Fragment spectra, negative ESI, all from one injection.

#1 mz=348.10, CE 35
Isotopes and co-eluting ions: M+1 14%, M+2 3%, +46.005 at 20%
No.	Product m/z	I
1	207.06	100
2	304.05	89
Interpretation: [M-H]- of C16H19N3O4S; a weak lead is Ampicillin, CC1(C)SC2C(NC(=O)C(N)c3ccccc3)C(=O)N2C1C(=O)O or something close to it. A better scan would help confirm this. Retention time: 501 s.
Chance of each structure for C16H19N3O4S [M-H]-: Ampicillin, CC1(C)SC2C(NC(=O)C(N)c3ccccc3)C(=O)N2C1C(=O)O, p=0.68; Penicillin T, CC1(C)SC2C(NC(=O)Cc3ccc(N)cc3)C(=O)N2C1C(=O)O, p=0.03; none of these, p=0.29

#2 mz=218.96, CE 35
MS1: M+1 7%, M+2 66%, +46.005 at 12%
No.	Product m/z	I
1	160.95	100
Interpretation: Ion formula C8H5Cl2O3-; adduct and structure open. A better scan would help confirm this. Retention time: 503 s.

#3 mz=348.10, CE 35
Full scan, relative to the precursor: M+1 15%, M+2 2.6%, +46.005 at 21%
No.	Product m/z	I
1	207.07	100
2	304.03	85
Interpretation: [M-H]- of C16H19N3O4S; a weak lead is Ampicillin, CC1(C)SC2C(NC(=O)C(N)c3ccccc3)C(=O)N2C1C(=O)O or something close to it. A better scan would help confirm this. Retention time: 503 s.
Chance of each structure for C16H19N3O4S [M-H]-: Ampicillin, CC1(C)SC2C(NC(=O)C(N)c3ccccc3)C(=O)N2C1C(=O)O, p=0.68; Penicillin T, CC1(C)SC2C(NC(=O)Cc3ccc(N)cc3)C(=O)N2C1C(=O)O, p=0.03; none of these, p=0.29

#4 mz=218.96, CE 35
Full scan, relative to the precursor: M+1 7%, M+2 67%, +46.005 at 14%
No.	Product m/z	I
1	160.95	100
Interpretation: Ion formula C8H5Cl2O3-; adduct and structure open. A better scan would help confirm this. Retention time: 505 s.

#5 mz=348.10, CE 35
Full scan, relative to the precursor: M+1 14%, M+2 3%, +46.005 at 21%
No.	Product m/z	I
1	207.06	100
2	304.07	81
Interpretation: [M-H]- of C16H19N3O4S; a weak lead is Ampicillin, CC1(C)SC2C(NC(=O)C(N)c3ccccc3)C(=O)N2C1C(=O)O or something close to it. A better scan would help confirm this. Retention time: 505 s.
Chance of each structure for C16H19N3O4S [M-H]-: Ampicillin, CC1(C)SC2C(NC(=O)C(N)c3ccccc3)C(=O)N2C1C(=O)O, p=0.68; Penicillin T, CC1(C)SC2C(NC(=O)Cc3ccc(N)cc3)C(=O)N2C1C(=O)O, p=0.03; none of these, p=0.29

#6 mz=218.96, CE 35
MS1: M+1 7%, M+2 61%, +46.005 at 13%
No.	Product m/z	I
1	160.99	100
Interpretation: Ion formula C8H5Cl2O3-; adduct and structure open. A better scan would help confirm this. Retention time: 506 s.

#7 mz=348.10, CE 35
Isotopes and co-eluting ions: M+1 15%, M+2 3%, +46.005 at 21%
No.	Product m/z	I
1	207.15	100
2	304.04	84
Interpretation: Tentative composition C16H18N3O4S-. A better scan would help confirm this. Retention time: 507 s.

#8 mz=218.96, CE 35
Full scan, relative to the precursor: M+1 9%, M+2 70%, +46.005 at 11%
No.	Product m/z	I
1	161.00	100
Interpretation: Tentative composition C8H5Cl2O3-. A better scan would help confirm this. Retention time: 508 s.

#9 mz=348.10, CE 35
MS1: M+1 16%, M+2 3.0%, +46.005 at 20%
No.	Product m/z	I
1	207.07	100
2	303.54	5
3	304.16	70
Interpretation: Tentative composition C16H18N3O4S-. A better scan would help confirm this. Retention time: 508 s.

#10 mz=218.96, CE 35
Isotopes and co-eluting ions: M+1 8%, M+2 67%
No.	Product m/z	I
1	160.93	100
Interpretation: Ion formula C8H5Cl2O3-; adduct and structure open. A better scan would help confirm this. Retention time: 510 s.

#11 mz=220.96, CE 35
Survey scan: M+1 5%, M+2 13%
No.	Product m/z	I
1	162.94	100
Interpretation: [M-H]- of C8H6Cl2O3; best candidate, uncertain: 2,4-Dichlorophenoxyacetic acid, O=C(O)COc1ccc(Cl)cc1Cl. Class: Benzene and substituted derivatives. The selected precursor is its M+2 isotope peak. Retention time: 510 s.

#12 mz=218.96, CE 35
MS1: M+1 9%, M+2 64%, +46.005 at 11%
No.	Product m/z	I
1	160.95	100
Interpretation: [M-H]- of C8H6Cl2O3; best candidate, uncertain: 2,4-Dichlorophenoxyacetic acid, O=C(O)COc1ccc(Cl)cc1Cl. Retention time: 512 s.

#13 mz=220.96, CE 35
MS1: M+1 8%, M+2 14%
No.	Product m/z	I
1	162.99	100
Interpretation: Tentative composition C8H5Cl2O3-. The selected precursor is its M+2 isotope peak. Retention time: 512 s.

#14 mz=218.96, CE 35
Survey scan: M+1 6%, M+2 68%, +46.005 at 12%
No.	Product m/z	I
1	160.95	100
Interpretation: Tentative composition C8H5Cl2O3-. A better scan would help confirm this. Retention time: 513 s.

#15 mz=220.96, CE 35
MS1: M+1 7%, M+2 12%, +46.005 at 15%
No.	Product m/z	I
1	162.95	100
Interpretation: Ion formula C8H5Cl2O3-; adduct and structure open. The selected precursor is its M+2 isotope peak. Retention time: 514 s.

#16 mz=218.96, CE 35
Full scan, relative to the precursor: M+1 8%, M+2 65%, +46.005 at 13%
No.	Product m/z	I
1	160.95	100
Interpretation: Tentative composition C8H5Cl2O3-. A better scan would help confirm this. Retention time: 515 s.

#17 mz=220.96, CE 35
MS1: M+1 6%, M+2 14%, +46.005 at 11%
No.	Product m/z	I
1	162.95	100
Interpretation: Ion formula C8H5Cl2O3-; adduct and structure open. The selected precursor is its M+2 isotope peak. Retention time: 516 s.

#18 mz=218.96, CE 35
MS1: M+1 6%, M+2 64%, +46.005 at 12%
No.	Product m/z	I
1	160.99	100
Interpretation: Tentative composition C8H5Cl2O3-. Retention time: 517 s.

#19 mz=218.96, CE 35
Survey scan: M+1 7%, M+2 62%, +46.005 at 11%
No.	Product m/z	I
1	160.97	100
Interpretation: Tentative composition C8H5Cl2O3-. A better scan would help confirm this. Retention time: 519 s.

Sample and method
Listed for the study as a whole: Jatropha curcas, blank sample
MS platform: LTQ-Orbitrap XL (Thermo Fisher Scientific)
Sample: tissue: fruit; isolate: KDRI2022_SE15_JC0001; dev stage: stage 1 (female flower-buds)
Study: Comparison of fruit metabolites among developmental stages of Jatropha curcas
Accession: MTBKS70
